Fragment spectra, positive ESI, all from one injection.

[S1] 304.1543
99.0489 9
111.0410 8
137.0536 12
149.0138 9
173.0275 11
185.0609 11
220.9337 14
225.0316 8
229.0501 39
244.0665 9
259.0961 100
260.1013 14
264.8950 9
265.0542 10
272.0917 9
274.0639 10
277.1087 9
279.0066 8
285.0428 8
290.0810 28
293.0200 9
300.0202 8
Best ion formula, uncertain: C17H22NO4+. Some main peaks are unassigned, so the spectrum may be mixed. tR 350 s.

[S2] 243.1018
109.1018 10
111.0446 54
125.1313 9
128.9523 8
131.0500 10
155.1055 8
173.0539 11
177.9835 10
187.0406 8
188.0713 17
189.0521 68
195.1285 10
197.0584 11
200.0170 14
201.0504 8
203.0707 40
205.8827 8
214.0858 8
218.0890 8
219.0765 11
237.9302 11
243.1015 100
Best ion formula, uncertain: C15H15O3+. tR 351 s.

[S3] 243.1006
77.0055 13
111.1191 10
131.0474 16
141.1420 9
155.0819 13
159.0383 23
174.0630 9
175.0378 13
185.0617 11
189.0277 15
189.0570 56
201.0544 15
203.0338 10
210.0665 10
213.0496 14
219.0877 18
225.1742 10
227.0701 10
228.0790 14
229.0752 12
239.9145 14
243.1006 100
Best ion formula, uncertain: C15H15O3+. May be an in-source fragment. Some main peaks are unassigned, so the spectrum may be mixed. tR 353 s.

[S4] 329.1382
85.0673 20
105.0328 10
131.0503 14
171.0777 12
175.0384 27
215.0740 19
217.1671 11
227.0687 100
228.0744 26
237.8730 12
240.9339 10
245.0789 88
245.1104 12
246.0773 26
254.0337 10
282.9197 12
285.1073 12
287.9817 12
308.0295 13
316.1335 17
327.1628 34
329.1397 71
C19H21O5+; most likely C19H20O5 as [M+H]+. No structure assigned. tR 357 s.

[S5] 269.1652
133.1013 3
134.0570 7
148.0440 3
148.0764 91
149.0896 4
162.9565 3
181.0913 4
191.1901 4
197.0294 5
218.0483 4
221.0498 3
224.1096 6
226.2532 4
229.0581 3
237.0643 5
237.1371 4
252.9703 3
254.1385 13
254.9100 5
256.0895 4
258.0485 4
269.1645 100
[M+H]+ of C17H20N2O; best candidate, uncertain: Michler`s ketone, CN(C)c1ccc(C(=O)c2ccc(N(C)C)cc2)cc1. Class: Benzene and substituted derivatives. tR 361 s.
Ranked candidates for C17H20N2O [M+H]+: Michler`s ketone, CN(C)c1ccc(C(=O)c2ccc(N(C)C)cc2)cc1 57%; 1,3-diethyldiphenylurea, CCN(C(=O)N(CC)c1ccccc1)c1ccccc1 5%; 4-(dimethylamino)-N-(4-ethylphenyl)benzamide, CCc1ccc(NC(=O)c2ccc(N(C)C)cc2)cc1 4%; none of these 34%
Peak formulas, by exact mass: 148.0764 C9H10NO+; 237.1371 C16H17N2+; 269.1645 C17H21N2O+ (precursor)

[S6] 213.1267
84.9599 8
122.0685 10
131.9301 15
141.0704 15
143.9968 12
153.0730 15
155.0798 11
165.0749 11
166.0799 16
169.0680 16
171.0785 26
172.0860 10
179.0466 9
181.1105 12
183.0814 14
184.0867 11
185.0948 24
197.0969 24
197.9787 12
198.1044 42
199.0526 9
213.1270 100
Best ion formula, uncertain: C15H17O+. tR 362 s.

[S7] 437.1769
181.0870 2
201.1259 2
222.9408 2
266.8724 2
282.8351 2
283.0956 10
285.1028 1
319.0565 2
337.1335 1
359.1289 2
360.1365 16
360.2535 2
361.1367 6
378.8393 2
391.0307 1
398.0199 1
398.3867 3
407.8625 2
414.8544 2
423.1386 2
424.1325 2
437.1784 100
Best ion formula, uncertain: C30H21N4+. This scan alone may not settle the call. tR 362 s.
Peak formulas, by exact mass: 283.0956 C18H11N4+; 359.1289 C24H15N4+; 437.1784 C30H21N4+ (precursor)

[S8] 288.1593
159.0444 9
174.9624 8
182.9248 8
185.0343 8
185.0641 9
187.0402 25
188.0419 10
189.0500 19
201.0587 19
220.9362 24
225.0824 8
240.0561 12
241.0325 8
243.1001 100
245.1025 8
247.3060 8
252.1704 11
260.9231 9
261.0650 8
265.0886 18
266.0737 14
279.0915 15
Best ion formula, uncertain: C17H22NO3+. Some main peaks are unassigned, so the spectrum may be mixed. tR 363 s.

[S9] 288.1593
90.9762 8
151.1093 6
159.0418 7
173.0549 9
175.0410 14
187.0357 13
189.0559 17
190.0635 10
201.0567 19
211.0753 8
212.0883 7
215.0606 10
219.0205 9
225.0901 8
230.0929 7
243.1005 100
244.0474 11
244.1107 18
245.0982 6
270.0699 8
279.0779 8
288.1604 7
C17H22NO3+; most likely C17H21NO3 as [M+H]+. No structure assigned. tR 364 s.
Ranked candidates for C17H21NO3 [M+H]+: CCNCc1ccc(-c2ccc3c(c2)OCC(C)CO3)o1 14%; CN(C)Cc1c(O)ccc2c3c(c(=O)oc12)CCCCC3 11%; CCNC(c1ccc2c(c1)OCC(C)CO2)c1ccco1 6%; none of these 69%
Peak formulas, by exact mass: 189.0559 C11H9O3+; 190.0635 C14H8N+; 211.0753 C14H11O2+; 225.0901 C15H13O2+; 243.1005 C15H15O3+; 288.1604 C17H22NO3+ (precursor)

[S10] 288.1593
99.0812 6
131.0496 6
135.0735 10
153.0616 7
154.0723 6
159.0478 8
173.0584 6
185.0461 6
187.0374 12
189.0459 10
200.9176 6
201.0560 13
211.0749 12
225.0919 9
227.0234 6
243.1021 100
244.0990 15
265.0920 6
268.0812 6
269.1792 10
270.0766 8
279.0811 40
Best ion formula, uncertain: C17H22NO3+. tR 365 s.
Peak formulas, by exact mass: 99.0812 C6H11O+; 131.0496 C9H7O+; 173.0584 C11H9O2+; 187.0374 C11H7O3+; 201.0560 C12H9O3+; 211.0749 C14H11O2+; 225.0919 C15H13O2+; 243.1021 C15H15O3+

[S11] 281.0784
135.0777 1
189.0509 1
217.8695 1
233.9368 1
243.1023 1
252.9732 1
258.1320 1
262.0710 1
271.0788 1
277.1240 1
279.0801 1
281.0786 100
Ion formula C15H14NaO4+; adduct and structure open. This ion alone may not settle the call. tR 367 s.

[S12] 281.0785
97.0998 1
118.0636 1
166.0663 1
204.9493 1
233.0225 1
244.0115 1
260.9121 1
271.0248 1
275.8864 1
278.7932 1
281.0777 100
Ion formula C15H14NaO4+; adduct and structure open. This ion alone may not settle the call. tR 368 s.

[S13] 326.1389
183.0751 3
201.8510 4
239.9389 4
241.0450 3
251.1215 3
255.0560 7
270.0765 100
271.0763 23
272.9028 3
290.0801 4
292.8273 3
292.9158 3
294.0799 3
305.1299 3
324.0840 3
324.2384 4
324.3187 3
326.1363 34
C19H20NO4+; most likely C19H19NO4 as [M+H]+. No structure assigned. This scan alone may not settle the call. tR 371 s.
Ranked candidates for C19H19NO4 [M+H]+: Buxifoliadine C, COc1cc2[nH]c3c(O)cccc3c(=O)c2c(O)c1CC=C(C)C 10%; Junosine, CC(C)=CCc1c(O)cc2c(c1O)c(=O)c1cccc(O)c1n2C 3%; Glycocitrine-I, CC(C)=CCc1c(O)cc(O)c2c(=O)c3cccc(O)c3n(C)c12 3%; none of these 84%
Peak formulas, by exact mass: 270.0765 C15H12NO4+; 326.1363 C19H20NO4+ (precursor)

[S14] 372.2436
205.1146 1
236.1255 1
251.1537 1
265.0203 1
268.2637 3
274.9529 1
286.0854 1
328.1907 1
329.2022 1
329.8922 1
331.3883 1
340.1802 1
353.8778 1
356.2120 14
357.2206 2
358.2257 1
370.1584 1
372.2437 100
Ion formula C25H30N3+; adduct and structure open. This scan alone may not settle the call. tR 372 s.
Peak formulas, by exact mass: 251.1537 C17H19N2+; 329.2022 C23H25N2+; 356.2120 C24H26N3+; 358.2257 C24H28N3+; 372.2437 C25H30N3+ (precursor)

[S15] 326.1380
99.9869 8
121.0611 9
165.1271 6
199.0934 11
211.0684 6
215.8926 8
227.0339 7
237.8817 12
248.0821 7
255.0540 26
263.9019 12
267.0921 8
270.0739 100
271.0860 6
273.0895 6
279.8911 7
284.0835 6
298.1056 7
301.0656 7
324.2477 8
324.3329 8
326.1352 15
Best ion formula, uncertain: C19H20NO4+. tR 373 s.
Ranked candidates for C19H19NO4 [M+H]+: Buxifoliadine C, COc1cc2[nH]c3c(O)cccc3c(=O)c2c(O)c1CC=C(C)C 8%; Glycocitrine-I, CC(C)=CCc1c(O)cc(O)c2c(=O)c3cccc(O)c3n(C)c12 7%; Junosine, CC(C)=CCc1c(O)cc2c(c1O)c(=O)c1cccc(O)c1n2C 7%; none of these 78%
Peak formulas, by exact mass: 227.0339 C13H7O4+; 270.0739 C15H12NO4+; 273.0895 C19H13O2+; 298.1056 C17H16NO4+; 326.1352 C19H20NO4+ (precursor)

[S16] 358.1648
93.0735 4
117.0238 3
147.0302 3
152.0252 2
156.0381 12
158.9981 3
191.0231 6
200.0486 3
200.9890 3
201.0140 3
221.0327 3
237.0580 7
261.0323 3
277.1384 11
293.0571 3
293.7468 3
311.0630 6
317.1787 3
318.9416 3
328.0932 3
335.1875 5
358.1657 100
Best ion formula, uncertain: C20H24NO5+. This scan alone may not settle the call. tR 374 s.

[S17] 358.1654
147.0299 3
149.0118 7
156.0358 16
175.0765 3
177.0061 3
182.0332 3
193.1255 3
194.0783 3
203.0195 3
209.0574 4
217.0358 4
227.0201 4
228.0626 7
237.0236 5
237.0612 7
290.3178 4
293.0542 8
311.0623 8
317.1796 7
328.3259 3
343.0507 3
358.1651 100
Best ion formula, uncertain: C20H24NO5+. This scan alone may not settle the call. tR 375 s.

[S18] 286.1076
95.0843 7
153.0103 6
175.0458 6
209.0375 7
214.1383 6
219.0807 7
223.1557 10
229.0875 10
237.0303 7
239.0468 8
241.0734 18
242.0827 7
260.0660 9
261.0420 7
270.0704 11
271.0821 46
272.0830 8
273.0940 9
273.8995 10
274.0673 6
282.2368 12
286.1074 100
C16H16NO4+; most likely C16H15NO4 as [M+H]+. No structure assigned. tR 377 s.

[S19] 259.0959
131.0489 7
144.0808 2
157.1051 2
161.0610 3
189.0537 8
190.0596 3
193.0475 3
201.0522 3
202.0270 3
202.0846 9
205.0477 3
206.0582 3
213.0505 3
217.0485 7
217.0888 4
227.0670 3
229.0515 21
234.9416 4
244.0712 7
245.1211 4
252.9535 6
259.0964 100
Ion formula C15H15O4+; adduct and structure open. tR 380 s.

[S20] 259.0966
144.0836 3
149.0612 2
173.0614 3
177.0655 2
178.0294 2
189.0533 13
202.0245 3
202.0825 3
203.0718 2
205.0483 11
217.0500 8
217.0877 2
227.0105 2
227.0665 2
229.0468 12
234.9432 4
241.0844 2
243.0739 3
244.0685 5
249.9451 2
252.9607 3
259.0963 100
C15H15O4+; most likely C15H14O4 as [M+H]+. No structure assigned. tR 381 s.

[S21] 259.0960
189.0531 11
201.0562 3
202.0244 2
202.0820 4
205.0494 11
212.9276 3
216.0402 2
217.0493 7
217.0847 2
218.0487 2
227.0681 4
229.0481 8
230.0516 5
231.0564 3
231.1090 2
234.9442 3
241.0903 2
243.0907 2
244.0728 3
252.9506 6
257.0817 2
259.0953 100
Ion formula C15H15O4+; adduct and structure open. tR 382 s.

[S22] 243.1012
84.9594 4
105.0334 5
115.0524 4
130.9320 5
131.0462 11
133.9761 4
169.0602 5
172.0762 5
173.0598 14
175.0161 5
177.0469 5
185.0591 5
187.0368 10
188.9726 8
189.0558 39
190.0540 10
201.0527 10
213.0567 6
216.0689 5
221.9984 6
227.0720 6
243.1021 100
C15H15O3+; most likely C15H14O3 as [M+H]+. No structure assigned. tR 385 s.

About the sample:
Organism: Citrus sinensis
Mass spectrometer: maXis 4G
Preparation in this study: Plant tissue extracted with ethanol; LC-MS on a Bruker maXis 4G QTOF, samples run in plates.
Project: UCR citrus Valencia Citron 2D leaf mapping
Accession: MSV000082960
